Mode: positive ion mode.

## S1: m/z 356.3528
55.0551:3[C4H7+] 57.0708:1[C4H9+] 59.0500:4[C3H7O+] 59.0613:1 69.0707:4[C5H9+] 70.0660:6[C4H8N+] 71.0864:1[C5H11+] 83.0863:3[C6H11+] 87.0448:1[C4H7O2+] 88.0764:12[C4H10NO+] 97.1018:1[C7H13+] 102.0920:2[C5H12NO+] 103.0760:13[C5H11O2+] 104.0792:4 106.0868:8[C4H12NO2+] 296.2953:4[C19H38NO+ loss of C3H8O] 338.3425:6[C22H44NO+ loss of H2O] 356.3528:100[precursor]
Annotation: [M+H]+ of C22H45NO2; a weak lead is n-oleyldiethanolamine, CCCCCCCCC=CCCCCCCCCN(CCO)CCO or something close to it. (p = 0.68). Retention time: 1.7 min.
Possible structures for C22H45NO2 [M+H]+ (probability): n-oleyldiethanolamine, CCCCCCCCC=CCCCCCCCCN(CCO)CCO (68%); not listed (32%)

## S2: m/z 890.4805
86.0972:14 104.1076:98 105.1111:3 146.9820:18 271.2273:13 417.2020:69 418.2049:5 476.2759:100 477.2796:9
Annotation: By mass alone: 104.1076 C5H14NO+, 86.0972 C5H12N+. Commonly read as 104.1076 (choline), though other structures fit. No formula scored well. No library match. Retention time: 1.1 min.

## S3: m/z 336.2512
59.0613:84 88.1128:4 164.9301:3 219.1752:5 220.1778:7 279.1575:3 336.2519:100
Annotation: By mass alone: 88.1128 C5H14N+, 59.0613 C2H7N2+. No formula scored well. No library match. Retention time: 0.9 min.

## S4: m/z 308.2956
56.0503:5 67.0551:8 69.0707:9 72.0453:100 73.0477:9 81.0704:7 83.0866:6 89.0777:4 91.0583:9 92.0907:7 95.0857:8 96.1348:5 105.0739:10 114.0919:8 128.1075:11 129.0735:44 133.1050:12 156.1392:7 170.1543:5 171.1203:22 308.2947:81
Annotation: By mass alone: 156.1392 C9H18NO+, 128.1075 C7H14NO+, 114.0919 C6H12NO+, 95.0857 C7H11+, 83.0866 C6H11+, 81.0704 C6H9+, 72.0453 C3H6NO+, 69.0707 C5H9+, 67.0551 C5H7+, 56.0503 C3H6N+. No formula scored well. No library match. Retention time: 2.7 min.

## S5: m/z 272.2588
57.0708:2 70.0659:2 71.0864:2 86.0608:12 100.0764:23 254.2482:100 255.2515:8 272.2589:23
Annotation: Ion C16H34NO2+, likely [M+H]+ of C16H33NO2; structure open. Retention time: 1.2 min.

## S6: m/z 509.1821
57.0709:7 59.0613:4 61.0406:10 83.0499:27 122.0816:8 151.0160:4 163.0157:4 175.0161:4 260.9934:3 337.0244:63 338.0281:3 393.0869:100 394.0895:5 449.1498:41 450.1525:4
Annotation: By mass alone: 122.0816 C4H12NO3+, 83.0499 C5H7O+, 57.0709 C4H9+. No formula scored well. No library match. Retention time: 0.8 min.

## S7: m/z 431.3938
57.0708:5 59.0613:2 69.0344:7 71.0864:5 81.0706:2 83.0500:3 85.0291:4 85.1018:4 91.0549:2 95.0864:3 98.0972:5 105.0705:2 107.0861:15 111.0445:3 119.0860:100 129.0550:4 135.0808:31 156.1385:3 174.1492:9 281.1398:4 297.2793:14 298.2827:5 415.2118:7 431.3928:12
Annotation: By mass alone: 119.0860 C9H11+, 107.0861 C8H11+, 71.0864 C5H11+, 69.0344 C4H5O+. No formula scored well. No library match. Retention time: 2.3 min.

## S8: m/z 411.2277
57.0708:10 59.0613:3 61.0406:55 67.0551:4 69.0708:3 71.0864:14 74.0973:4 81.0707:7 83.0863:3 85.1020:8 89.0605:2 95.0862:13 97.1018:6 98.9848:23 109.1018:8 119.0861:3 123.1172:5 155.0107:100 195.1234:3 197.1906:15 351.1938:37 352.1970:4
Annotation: By mass alone: 109.1018 C8H13+, 97.1018 C7H13+, 95.0862 C7H11+, 85.1020 C6H13+, 81.0707 C6H9+, 71.0864 C5H11+, 57.0708 C4H9+. No formula scored well. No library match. Retention time: 1.1 min.

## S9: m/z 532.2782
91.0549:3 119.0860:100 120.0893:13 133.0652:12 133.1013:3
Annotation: By mass alone: 119.0860 C9H11+. No formula scored well. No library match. Retention time: 1.7 min.

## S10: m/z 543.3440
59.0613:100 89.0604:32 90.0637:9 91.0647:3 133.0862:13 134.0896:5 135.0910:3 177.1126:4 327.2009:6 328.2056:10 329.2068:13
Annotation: Tentative composition C27H53NaO7P+. This ion alone may not settle the call. Some main peaks are unassigned, so the spectrum may be mixed. Retention time: 2.3 min.

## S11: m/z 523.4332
59.0613:100[C2H7N2+] 86.0973:4[C5H12N+] 102.1285:10[C6H16N+] 104.1076:11[C5H14NO+] 184.0737:12[C9H12O4+•]
Annotation: Tentative composition C27H59N2O7+. This ion alone may not settle the call. (p = 0.56). Retention time: 2.0 min.

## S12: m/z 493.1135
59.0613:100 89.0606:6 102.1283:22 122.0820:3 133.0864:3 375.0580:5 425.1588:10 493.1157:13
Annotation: By mass alone: 102.1283 C6H16N+, 89.0606 C4H9O2+, 59.0613 C2H7N2+. No formula scored well. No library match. Retention time: 0.9 min.

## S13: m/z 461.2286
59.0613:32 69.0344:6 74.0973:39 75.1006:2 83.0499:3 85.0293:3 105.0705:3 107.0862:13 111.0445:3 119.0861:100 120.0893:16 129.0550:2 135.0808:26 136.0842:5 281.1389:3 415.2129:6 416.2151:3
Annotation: By mass alone: 119.0861 C9H11+, 107.0862 C8H11+, 74.0973 C4H12N+, 69.0344 C4H5O+, 59.0613 C2H7N2+. No formula scored well. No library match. Retention time: 0.9 min.

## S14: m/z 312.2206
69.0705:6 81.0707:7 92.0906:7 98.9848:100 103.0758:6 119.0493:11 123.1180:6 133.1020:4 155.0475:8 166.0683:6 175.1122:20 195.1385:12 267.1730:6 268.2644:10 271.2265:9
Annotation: By mass alone: 123.1180 C9H15+, 103.0758 C5H11O2+, 81.0707 C6H9+, 69.0705 C5H9+. No formula scored well. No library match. Retention time: 1.3 min.

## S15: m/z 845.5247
69.0343:5[C4H5O+] 107.0861:11[C8H11+] 119.0860:100[C9H11+] 129.0551:3 135.0808:31[C9H11O+] 199.0945:3 281.1398:6[C15H21O5+] 415.2121:34 845.5247:74[precursor]
Annotation: Tentative composition C42H78NaO15+. This ion alone may not settle the call. (p = 0.72). Retention time: 1.2 min.

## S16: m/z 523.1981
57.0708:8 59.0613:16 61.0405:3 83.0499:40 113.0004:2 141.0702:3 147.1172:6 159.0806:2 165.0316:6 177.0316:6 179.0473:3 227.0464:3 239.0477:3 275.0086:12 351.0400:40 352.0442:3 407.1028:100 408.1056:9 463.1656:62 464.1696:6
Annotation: By mass alone: 147.1172 C11H15+, 83.0499 C5H7O+, 59.0613 C2H7N2+, 57.0708 C4H9+. No formula scored well. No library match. Retention time: 1.0 min.

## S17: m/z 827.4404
71.0864:23[C5H11+] 72.0897:5 85.1020:24[C6H13+] 87.0449:33[C4H7O2+] 88.0486:4 89.0604:100[C4H9O2+] 90.0638:19 91.0549:7[C7H7+] 104.0710:5 121.0652:9[C8H9O+] 133.0861:53[C6H13O3+] 134.0893:9 147.0806:4[C10H11O+] 148.0844:5 175.0975:5[C8H15O4+] 177.1124:18[C8H17O4+] 178.1169:6 261.2221:8[C18H29O+] 305.2471:5[C18H34NaO2+] 306.2503:7 307.2541:4 327.2066:6 350.2807:4 365.1948:7[C18H30NaO6+] 425.2147:75[C29H29O3+] 426.2181:5 809.5536:7 810.5554:7
Annotation: Tentative composition C40H68NaO16+. (p = 0.55). Retention time: 1.4 min.

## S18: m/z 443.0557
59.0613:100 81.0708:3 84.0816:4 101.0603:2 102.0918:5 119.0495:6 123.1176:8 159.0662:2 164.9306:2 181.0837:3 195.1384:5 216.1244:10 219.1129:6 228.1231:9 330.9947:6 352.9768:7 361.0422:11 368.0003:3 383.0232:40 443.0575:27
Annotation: By mass alone: 123.1176 C9H15+, 59.0613 C2H7N2+. No formula scored well. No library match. Retention time: 0.9 min.

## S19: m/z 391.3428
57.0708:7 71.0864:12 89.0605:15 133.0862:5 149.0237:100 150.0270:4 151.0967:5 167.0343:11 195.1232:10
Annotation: Tentative composition C22H47O5+. Retention time: 2.5 min.

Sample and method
Sample origin: Homo sapiens
Study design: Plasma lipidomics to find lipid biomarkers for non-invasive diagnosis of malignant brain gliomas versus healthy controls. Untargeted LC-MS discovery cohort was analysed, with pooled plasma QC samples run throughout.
Extract: chloroform/methanol (2:1)
Material: plasma
Method: positive mode (ESI+)
Dataset: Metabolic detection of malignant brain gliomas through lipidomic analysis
